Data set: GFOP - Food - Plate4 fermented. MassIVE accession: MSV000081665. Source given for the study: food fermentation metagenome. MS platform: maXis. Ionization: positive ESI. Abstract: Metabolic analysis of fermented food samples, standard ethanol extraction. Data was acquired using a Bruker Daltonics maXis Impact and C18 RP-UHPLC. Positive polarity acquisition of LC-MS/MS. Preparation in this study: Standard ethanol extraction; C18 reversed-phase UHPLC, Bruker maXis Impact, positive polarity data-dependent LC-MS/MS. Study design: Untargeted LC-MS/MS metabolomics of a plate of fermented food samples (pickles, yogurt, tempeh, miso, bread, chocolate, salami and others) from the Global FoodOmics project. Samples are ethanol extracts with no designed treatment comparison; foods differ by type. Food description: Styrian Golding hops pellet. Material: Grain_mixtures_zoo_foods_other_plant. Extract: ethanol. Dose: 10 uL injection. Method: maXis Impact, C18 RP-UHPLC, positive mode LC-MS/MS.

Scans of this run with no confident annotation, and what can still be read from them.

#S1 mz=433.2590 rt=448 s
167.035 ... 154 <C8H7O4+>
175.039 ... 221 <C10H7O3+>
205.081 ... 139
207.065 ... 160
215.070 ... 641 <C13H11O3+>
215.108 ... 150 <C14H15O2+>
217.121 ... 154
221.082 ... 385 <C12H13O4+>
225.078 ... 195 <C11H13O5+>
231.068 ... 149
231.102 ... 199 <C14H15O3+>
233.082 ... 999 <C13H13O4+>
234.087 ... 186
241.125 ... 137
245.118 ... 221 <C15H17O3+ loss of C10H20O3>
259.135 ... 262 <C16H19O3+ loss of C9H18O3>
261.110 ... 155
271.134 ... 191 <C17H19O3+ loss of C8H18O3>
273.113 ... 139 <C16H17O4+ loss of C9H20O2>
287.128 ... 209 <C17H19O4+ loss of C8H18O2>
289.144 ... 192 <C17H21O4+ loss of C8H16O2>
291.124 ... 172 <C16H19O5+ loss of C9H18O>
327.195 ... 175
329.172 ... 140
345.208 ... 216 <C21H29O4+ loss of C4H8O2>
347.185 ... 164 <C20H27O5+ loss of C5H10O>
397.240 ... 153 <C25H33O4+ loss of 2 H2O>
415.250 ... 193 <C25H35O5+ loss of H2O>
Assignment: Likely formula C25H36O6 ([M+H]+, ion C25H37O6+).

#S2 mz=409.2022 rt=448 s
98.985 ... 68
121.067 ... 137
135.079 ... 83
155.010 ... 74
165.018 ... 191
177.019 ... 959 <C9H5O4+>
178.023 ... 62
183.026 ... 59
189.019 ... 108
189.057 ... 51
193.087 ... 51 <C11H13O3+>
195.030 ... 705 <C9H7O5+>
213.055 ... 59 <C13H9O3+ loss of C12H20O2>
231.066 ... 999 <C13H11O4+ loss of C12H18O>
232.070 ... 117
233.081 ... 560 <C13H13O4+ loss of C12H16O>
234.087 ... 111
249.077 ... 135 <C13H13O5+ loss of C12H16>
285.070 ... 71
287.131 ... 73
297.076 ... 559 <C17H13O5+ loss of C8H16>
298.076 ... 85
300.099 ... 99
313.275 ... 200
351.120 ... 137
351.154 ... 120
353.134 ... 64
369.155 ... 54
Assignment: Likely 6,8-Diprenylnaringenin, CC(C)=CCc1c(O)c(CC=C(C)C)c2c(c1O)C(=O)CC(c1ccc(O)cc1)O2 or a close isomer (C25H28O5, [M+H]+). Class: Flavonoids.
Ranked candidates for C25H28O5 [M+H]+: 0.34 6,8-Diprenylnaringenin, CC(C)=CCc1c(O)c(CC=C(C)C)c2c(c1O)C(=O)CC(c1ccc(O)cc1)O2; 0.04 CC(C)=CCc1c(O)c(CC=C(C)C)c2c(c1O)C(=O)C(c1ccc(O)cc1)CO2; 0.04 CC(C)=CCc1c(O)c(CC=C(C)C)c2c(c1O)C(=O)CC(c1ccccc1O)O2 (in silico); 0.58 not listed

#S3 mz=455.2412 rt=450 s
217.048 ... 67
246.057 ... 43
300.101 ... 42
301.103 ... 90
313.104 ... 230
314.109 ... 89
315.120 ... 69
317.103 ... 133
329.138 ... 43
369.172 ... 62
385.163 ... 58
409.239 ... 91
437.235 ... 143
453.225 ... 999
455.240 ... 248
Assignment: Ion formula probably C25H36NaO6+.

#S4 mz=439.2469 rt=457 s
132.017 ... 48
155.010 ... 58
258.126 ... 69
273.113 ... 39 <C16H17O4+ loss of C9H19NaO>
285.110 ... 974 <C15H18NaO4+ loss of C10H18O>
286.114 ... 151
302.115 ... 47
315.120 ... 199
316.122 ... 56
326.185 ... 180 <C19H27NaO3+•>
327.120 ... 414 <C17H20NaO5+ loss of C8H16>
327.195 ... 149 <C19H28NaO3+ loss of C6H8O2>
328.124 ... 59
339.290 ... 193
369.166 ... 74
370.171 ... 92
371.183 ... 370 <C20H28NaO5+ loss of C5H8>
372.188 ... 108
383.183 ... 39 <C21H28NaO5+ loss of C4H8>
395.256 ... 94 <C24H36NaO3+ loss of CO2>
439.247 ... 999 <C25H36NaO5+ (precursor)>
Assignment: Likely formula C25H36O5 ([M+Na]+, ion C25H36NaO5+). Another ion of the same compound would help confirm this.

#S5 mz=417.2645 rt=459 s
203.071 ... 315 <C12H11O3+>
204.075 ... 42
217.087 ... 221 <C13H13O3+>
221.082 ... 277 <C12H13O4+ loss of C13H24O>
223.097 ... 67 <C12H15O4+ loss of C13H22O>
235.097 ... 145 <C13H15O4+ loss of C12H22O>
257.118 ... 164 <C16H17O3+ loss of C9H20O2>
273.149 ... 47 <C17H21O3+ loss of C8H16O2>
275.128 ... 363 <C16H19O4+ loss of C9H18O>
276.132 ... 67
291.160 ... 58 <C17H23O4+ loss of C8H14O>
293.139 ... 999 <C16H21O5+ loss of C9H16>
294.143 ... 180
Assignment: [M+H]+ of C25H36O5; a weak lead is Colupox a, CC(C)=CCC1(CC=C(C)C)C(=O)C(C(=O)C(C)C)=C2OC(C(C)(C)O)CC2=C1O or something close to it.
Ranked candidates for C25H36O5 [M+H]+: 0.33 Colupox a, CC(C)=CCC1(CC=C(C)C)C(=O)C(C(=O)C(C)C)=C2OC(C(C)(C)O)CC2=C1O; 0.07 CC(C)=CCC1=C2OC(C(C)(C)O)CC2(CC=C(C)C)C(=O)C(C(=O)C(C)C)=C1O; 0.03 Colupox b, CC(C)=CCC12CC(C(C)C)OC1=C(CC1OC1(C)C)C(O)=C(C(=O)C(C)C)C2=O; 0.57 not listed

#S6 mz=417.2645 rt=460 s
203.071 ... 364 <C12H11O3+>
204.074 ... 51
205.086 ... 47
217.087 ... 262 <C13H13O3+>
221.082 ... 301 <C12H13O4+ loss of C13H24O>
222.085 ... 42
223.097 ... 69 <C12H15O4+ loss of C13H22O>
229.123 ... 43 <C15H17O2+ loss of C10H20O3>
235.097 ... 151 <C13H15O4+ loss of C12H22O>
257.118 ... 188 <C16H17O3+ loss of C9H20O2>
273.149 ... 47 <C17H21O3+ loss of C8H16O2>
275.129 ... 402 <C16H19O4+ loss of C9H18O>
276.132 ... 76
291.160 ... 58 <C17H23O4+ loss of C8H14O>
293.139 ... 999 <C16H21O5+ loss of C9H16>
294.143 ... 181
Assignment: [M+H]+ of C25H36O5; a weak lead is Colupox a, CC(C)=CCC1(CC=C(C)C)C(=O)C(C(=O)C(C)C)=C2OC(C(C)(C)O)CC2=C1O or something close to it.
Ranked candidates for C25H36O5 [M+H]+: 0.33 Colupox a, CC(C)=CCC1(CC=C(C)C)C(=O)C(C(=O)C(C)C)=C2OC(C(C)(C)O)CC2=C1O; 0.07 CC(C)=CCC1=C2OC(C(C)(C)O)CC2(CC=C(C)C)C(=O)C(C(=O)C(C)C)=C1O; 0.03 Colupox b, CC(C)=CCC12CC(C(C)C)OC1=C(CC1OC1(C)C)C(O)=C(C(=O)C(C)C)C2=O; 0.57 not listed

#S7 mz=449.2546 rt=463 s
107.087 ... 106 <C8H11+>
109.029 ... 376 <C6H5O2+>
119.086 ... 101 <C9H11+>
123.045 ... 105 <C7H7O2+>
149.133 ... 337 <C11H17+>
159.119 ... 174
167.036 ... 159 <C8H7O4+>
169.050 ... 550 <C8H9O4+>
175.039 ... 215 <C10H7O3+>
177.129 ... 388 <C12H17O+>
217.086 ... 217 <C13H13O3+>
219.103 ... 107 <C13H15O3+>
221.083 ... 273 <C12H13O4+>
223.096 ... 102
229.086 ... 397 <C14H13O3+>
231.066 ... 160 <C13H11O4+>
231.102 ... 209 <C14H15O3+>
235.095 ... 123
239.093 ... 399 <C12H15O5+>
247.096 ... 999
248.101 ... 226
257.103 ... 183 <C12H17O6+ loss of C13H20O>
271.133 ... 128 <C17H19O3+ loss of C8H18O4>
275.131 ... 150
287.128 ... 279 <C17H19O4+ loss of C8H18O3>
289.143 ... 176
361.205 ... 101
447.278 ... 117
Assignment: Ion formula probably C25H37O7+.

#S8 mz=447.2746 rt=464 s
203.071 ... 174 <C12H11O3+>
205.087 ... 162 <C12H13O3+>
217.087 ... 711 <C13H13O3+>
217.121 ... 177
221.081 ... 432
229.085 ... 241
231.065 ... 847 <C13H11O4+>
231.136 ... 171
232.071 ... 186
239.093 ... 457 <C12H15O5+>
247.098 ... 424 <C14H15O4+>
247.131 ... 207
249.076 ... 193 <C13H13O5+ loss of C13H26O>
259.134 ... 214 <C16H19O3+ loss of C10H20O3>
271.134 ... 245 <C17H19O3+ loss of C9H20O3>
273.150 ... 330 <C17H21O3+ loss of C9H18O3>
275.129 ... 276 <C16H19O4+ loss of C10H20O2>
277.146 ... 177 <C16H21O4+ loss of C10H18O2>
287.129 ... 999 <C17H19O4+ loss of C9H20O2>
289.144 ... 314 <C17H21O4+ loss of C9H18O2>
303.161 ... 223 <C18H23O4+ loss of C8H16O2>
305.138 ... 206 <C17H21O5+ loss of C9H18O>
327.198 ... 199 <C21H27O3+ loss of C5H12O3>
343.191 ... 256 <C21H27O4+ loss of C5H12O2>
345.204 ... 183
359.187 ... 190 <C21H27O5+ loss of C5H12O>
361.202 ... 218 <C21H29O5+ loss of C5H10O>
411.253 ... 264 <C26H35O4+ loss of 2 H2O>
Assignment: Ion formula probably C26H39O6+.

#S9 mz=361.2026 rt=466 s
167.035 ... 109 <C8H7O4+ loss of C13H22O>
175.076 ... 47 <C11H11O2+ loss of C10H18O3>
179.034 ... 109
179.072 ... 92 <C10H11O3+ loss of C11H18O2>
203.071 ... 84 <C12H11O3+ loss of C9H18O2>
205.086 ... 60
219.067 ... 59 <C12H11O4+ loss of C9H18O>
220.098 ... 72
221.082 ... 999 <C12H13O4+ loss of C9H16O>
222.085 ... 105
223.096 ... 73
233.081 ... 58 <C13H13O4+ loss of C8H16O>
237.078 ... 41
239.092 ... 214 <C12H15O5+ loss of C9H14>
247.133 ... 58 <C15H19O3+ loss of C6H10O2>
251.092 ... 165 <C13H15O5+ loss of C8H14>
257.117 ... 56 <C16H17O3+ loss of C5H12O2>
265.144 ... 62 <C15H21O4+ loss of C6H8O>
275.129 ... 323 <C16H19O4+ loss of C5H10O>
276.128 ... 115
277.141 ... 53
292.155 ... 88
293.139 ... 895 <C16H21O5+ loss of C5H8>
294.143 ... 132
295.152 ... 51
Assignment: Ion formula probably C21H29O5+.

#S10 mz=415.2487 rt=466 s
113.060 ... 176 <C6H9O2+>
173.097 ... 284 <C12H13O+>
187.150 ... 252
199.114 ... 379 <C14H15O+>
215.108 ... 247 <C14H15O2+>
215.143 ... 261
217.086 ... 728
221.081 ... 204 <C12H13O4+ loss of C13H22O>
229.123 ... 172 <C15H17O2+ loss of C10H18O3>
233.083 ... 182 <C13H13O4+ loss of C12H22O>
235.060 ... 343 <C12H11O5+ loss of C13H24>
257.117 ... 505
257.154 ... 220 <C17H21O2+ loss of C8H14O3>
257.190 ... 233
267.139 ... 313 <C18H19O2+ loss of C7H16O3>
271.131 ... 196
273.147 ... 188
275.128 ... 695 <C16H19O4+ loss of C9H16O>
285.149 ... 478 <C18H21O3+ loss of C7H14O2>
285.185 ... 336
289.142 ... 240
293.140 ... 473 <C16H21O5+ loss of C9H14>
309.185 ... 512 <C21H25O2+ loss of C4H10O3>
311.165 ... 265 <C20H23O3+ loss of C5H12O2>
327.195 ... 999
328.200 ... 256
379.226 ... 174
397.241 ... 267 <C25H33O4+ loss of H2O>
Assignment: Ion formula C25H35O5+; adduct and structure open.
Ranked candidates: 0.25 hydrocortisone butyrate, CCCC(=O)OC1(C(=O)CO)CCC2C3CCC4=CC(=O)CCC4(C)C3C(O)CC21C as [M+H-H2O]+; 0.03 CCCC(=O)OC1CC2C3CCC4=CC(=O)CCC4(C)C3=CCC2(C)C1C(=O)CO as [M+H]+; 0.72 not listed

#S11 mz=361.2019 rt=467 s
175.074 ... 55
179.035 ... 132 <C9H7O4+ loss of C12H22O>
179.071 ... 113 <C10H11O3+ loss of C11H18O2>
191.036 ... 53
191.070 ... 46 <C11H11O3+ loss of C10H18O2>
195.030 ... 44 <C9H7O5+ loss of C12H22>
203.071 ... 114 <C12H11O3+ loss of C9H18O2>
205.087 ... 67 <C12H13O3+ loss of C9H16O2>
215.071 ... 72 <C13H11O3+ loss of C8H18O2>
219.065 ... 56
221.082 ... 999 <C12H13O4+ loss of C9H16O>
222.086 ... 117
233.082 ... 82 <C13H13O4+ loss of C8H16O>
237.078 ... 42 <C12H13O5+ loss of C9H16>
239.094 ... 60 <C12H15O5+ loss of C9H14>
247.136 ... 69
251.093 ... 164 <C13H15O5+ loss of C8H14>
257.119 ... 74 <C16H17O3+ loss of C5H12O2>
265.144 ... 70 <C15H21O4+ loss of C6H8O>
271.133 ... 42 <C17H19O3+ loss of C4H10O2>
275.129 ... 409 <C16H19O4+ loss of C5H10O>
276.131 ... 47
293.139 ... 869 <C16H21O5+ loss of C5H8>
294.143 ... 147
Assignment: Ion formula probably C21H29O5+.

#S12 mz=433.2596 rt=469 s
163.041 ... 70 <C9H7O3+>
175.040 ... 78 <C10H7O3+>
177.019 ... 150 <C9H5O4+>
195.029 ... 142 <C9H7O5+>
201.129 ... 76 <C14H17O+>
205.086 ... 68 <C12H13O3+>
207.068 ... 95
215.070 ... 70
217.087 ... 593 <C13H13O3+>
218.090 ... 89
219.102 ... 350 <C13H15O3+>
221.081 ... 94 <C12H13O4+>
225.078 ... 75
233.082 ... 999 <C13H13O4+>
234.087 ... 203
235.097 ... 158 <C13H15O4+ loss of C12H22O2>
243.141 ... 76
251.092 ... 145 <C13H15O5+ loss of C12H22O>
271.133 ... 330 <C17H19O3+ loss of C8H18O3>
272.138 ... 73
273.148 ... 154 <C17H21O3+ loss of C8H16O3>
275.164 ... 61 <C17H23O3+ loss of C8H14O3>
277.106 ... 79
279.126 ... 63
289.144 ... 640 <C17H21O4+ loss of C8H16O2>
290.149 ... 106
291.161 ... 91 <C17H23O4+ loss of C8H14O2>
309.133 ... 149
Assignment: Likely formula C25H36O6 ([M+H]+, ion C25H37O6+). This scan alone may not settle the call.

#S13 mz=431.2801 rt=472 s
163.040 ... 71 <C9H7O3+>
177.019 ... 245 <C9H5O4+>
195.030 ... 144 <C9H7O5+>
217.087 ... 82 <C13H13O3+>
219.102 ... 315 <C13H15O3+>
220.105 ... 46
221.081 ... 43 <C12H13O4+>
233.082 ... 999 <C13H13O4+ loss of C13H26O>
234.085 ... 141
257.118 ... 42 <C16H17O3+ loss of C10H22O2>
275.129 ... 65 <C16H19O4+ loss of C10H20O>
275.164 ... 44 <C17H23O3+ loss of C9H16O2>
289.144 ... 199 <C17H21O4+ loss of C9H18O>
Assignment: Likely formula C26H38O5 ([M+H]+, ion C26H39O5+). This scan alone may not settle the call.
Ranked candidates for C26H38O5 [M+H]+: 0.28 Lupulone C, CC(C)=CCC1(CC=C(C)C)C(=O)C(C(=O)CC(C)C)=C2OC(C(C)(C)O)CC2=C1O; 0.06 CCC(C)C(=O)C1=C(O)C(CC=C(C)C)=C2OC(C(C)(C)O)CC2(CC=C(C)C)C1=O (in silico); 0.05 CCC(C)C(=O)C1=C2OC(C(C)(C)O)CC2=C(O)C(CC=C(C)C)(CC=C(C)C)C1=O; 0.61 not listed

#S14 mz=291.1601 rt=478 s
135.045 ... 43 <C8H7O2+ loss of C9H16O2>
141.019 ... 62 <C6H5O4+ loss of C11H18>
147.081 ... 58 <C10H11O+ loss of C7H12O3>
151.039 ... 74 <C8H7O3+ loss of C9H16O>
163.040 ... 214 <C9H7O3+ loss of C8H16O>
167.034 ... 51 <C8H7O4+ loss of C9H16>
175.039 ... 64
175.076 ... 177 <C11H11O2+ loss of C6H12O2>
179.034 ... 58 <C9H7O4+ loss of C8H16>
179.070 ... 170 <C10H11O3+ loss of C7H12O>
193.087 ... 49 <C11H13O3+ loss of C6H10O>
203.071 ... 181 <C12H11O3+ loss of C5H12O>
217.087 ... 236 <C13H13O3+ loss of C4H10O>
219.101 ... 60
221.081 ... 999 <C12H13O4+ loss of C5H10>
235.097 ... 134 <C13H15O4+ loss of C4H8>
239.092 ... 259
Assignment: Likely formula C17H22O4 ([M+H]+, ion C17H23O4+).

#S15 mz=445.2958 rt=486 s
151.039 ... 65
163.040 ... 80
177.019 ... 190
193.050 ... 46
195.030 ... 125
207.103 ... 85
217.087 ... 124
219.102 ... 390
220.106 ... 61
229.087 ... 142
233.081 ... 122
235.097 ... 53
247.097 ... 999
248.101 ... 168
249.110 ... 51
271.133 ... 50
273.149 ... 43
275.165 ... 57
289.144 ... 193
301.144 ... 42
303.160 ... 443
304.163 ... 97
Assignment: Tentative formulas, best first: C27H41O5+, score 0.84. Under C27H41O5+: main product ions: 303.160 C18H23O4+, 301.144 C18H21O4+, 289.144 C17H21O4+, 275.165 C17H23O3+, 273.149 C17H21O3+, 271.133 C17H19O3+, 247.097 C14H15O4+, 235.097 C13H15O4+, 233.081 C13H13O4+, 229.087 C14H13O3+, 219.102 C13H15O3+, 217.087 C13H13O3+, 207.103 C12H15O3+, 195.030 C9H7O5+, 193.050 C10H9O4+, 177.019 C9H5O4+, 163.040 C9H7O3+, 151.039 C8H7O3+.

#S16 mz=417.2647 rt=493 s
151.041 ... 59
163.040 ... 61 <C9H7O3+>
175.039 ... 82 <C10H7O3+>
175.076 ... 120 <C11H11O2+>
201.129 ... 79 <C14H17O+>
203.071 ... 615 <C12H11O3+>
205.085 ... 75
215.071 ... 81 <C13H11O3+>
217.087 ... 717 <C13H13O3+>
218.090 ... 104
219.101 ... 74
221.081 ... 424 <C12H13O4+ loss of C13H24O>
229.121 ... 163
235.097 ... 270 <C13H15O4+ loss of C12H22O>
257.118 ... 476 <C16H17O3+ loss of C9H20O2>
258.123 ... 106
269.189 ... 70
273.149 ... 183 <C17H21O3+ loss of C8H16O2>
275.129 ... 844 <C16H19O4+ loss of C9H18O>
276.131 ... 151
291.160 ... 109 <C17H23O4+ loss of C8H14O>
293.140 ... 999 <C16H21O5+ loss of C9H16>
294.142 ... 215
325.181 ... 61
363.235 ... 70 <C25H31O2+ loss of 3 H2O>
381.245 ... 323 <C25H33O3+ loss of 2 H2O>
382.245 ... 95
399.254 ... 69 <C25H35O4+ loss of H2O>
Assignment: [M+H]+ of C25H36O5; a weak lead is Colupox a, CC(C)=CCC1(CC=C(C)C)C(=O)C(C(=O)C(C)C)=C2OC(C(C)(C)O)CC2=C1O or something close to it.
Ranked candidates for C25H36O5 [M+H]+: 0.32 Colupox a, CC(C)=CCC1(CC=C(C)C)C(=O)C(C(=O)C(C)C)=C2OC(C(C)(C)O)CC2=C1O; 0.07 CC(C)=CCC1=C2OC(C(C)(C)O)CC2(CC=C(C)C)C(=O)C(C(=O)C(C)C)=C1O; 0.03 Colupox b, CC(C)=CCC12CC(C(C)C)OC1=C(CC1OC1(C)C)C(O)=C(C(=O)C(C)C)C2=O; 0.58 not listed

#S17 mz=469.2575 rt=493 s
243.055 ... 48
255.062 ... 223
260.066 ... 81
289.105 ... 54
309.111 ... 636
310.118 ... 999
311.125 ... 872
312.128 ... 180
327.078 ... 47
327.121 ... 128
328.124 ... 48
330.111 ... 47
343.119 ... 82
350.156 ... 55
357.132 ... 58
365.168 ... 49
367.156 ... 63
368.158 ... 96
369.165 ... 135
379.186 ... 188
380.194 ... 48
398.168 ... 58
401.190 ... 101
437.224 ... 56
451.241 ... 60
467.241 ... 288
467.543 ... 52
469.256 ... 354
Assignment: Ion formula probably C26H38NaO6+.

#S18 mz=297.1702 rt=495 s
153.058 ... 65
155.033 ... 59
163.040 ... 93 <C9H7O3+ loss of C7H18O2>
167.035 ... 57 <C8H7O4+ loss of C8H18O>
179.035 ... 184
183.029 ... 83 <C8H7O5+ loss of C8H18>
205.086 ... 140
209.118 ... 86 <C12H17O3+ loss of C4H8O2>
221.080 ... 77
225.112 ... 83 <C12H17O4+ loss of C4H8O>
237.113 ... 368 <C13H17O4+ loss of C3H8O>
238.117 ... 57
239.092 ... 135 <C12H15O5+ loss of C4H10>
239.125 ... 41
241.108 ... 999 <C12H17O5+ loss of C4H8>
242.111 ... 77
255.121 ... 119
279.162 ... 204 <C16H23O4+ loss of H2O>
297.170 ... 417 <C16H25O5+ (precursor)>
Assignment: Likely formula C16H24O5 ([M+H]+, ion C16H25O5+).
Ranked candidates for C16H24O5 [M+H]+: 0.12 CC(C)CCc1c(O)c(O)c(O)c(C(=O)CC(C)C)c1O (in silico); 0.88 not listed

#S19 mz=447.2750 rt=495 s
163.040 ... 434 <C9H7O3+>
175.039 ... 550 <C10H7O3+>
177.019 ... 126 <C9H5O4+>
191.070 ... 150 <C11H11O3+>
201.091 ... 120 <C13H13O2+>
217.087 ... 943 <C13H13O3+>
218.091 ... 148
219.103 ... 700 <C13H15O3+>
220.106 ... 127
221.082 ... 179 <C12H13O4+>
229.087 ... 436 <C14H13O3+>
233.081 ... 578 <C13H13O4+>
235.097 ... 363 <C13H15O4+>
239.094 ... 123
247.097 ... 875 <C14H15O4+>
248.100 ... 137
249.115 ... 170
263.130 ... 107 <C15H19O4+ loss of C11H20O2>
271.134 ... 400 <C17H19O3+ loss of C9H20O3>
273.149 ... 266 <C17H21O3+ loss of C9H18O3>
287.129 ... 217 <C17H19O4+ loss of C9H20O2>
289.144 ... 999 <C17H21O4+ loss of C9H18O2>
290.148 ... 159
291.159 ... 205
303.159 ... 296 <C18H23O4+ loss of C8H16O2>
305.139 ... 838 <C17H21O5+ loss of C9H18O>
306.143 ... 196
321.170 ... 316 <C18H25O5+ loss of C8H14O>
Assignment: Likely formula C26H38O6 ([M+H]+, ion C26H39O6+).
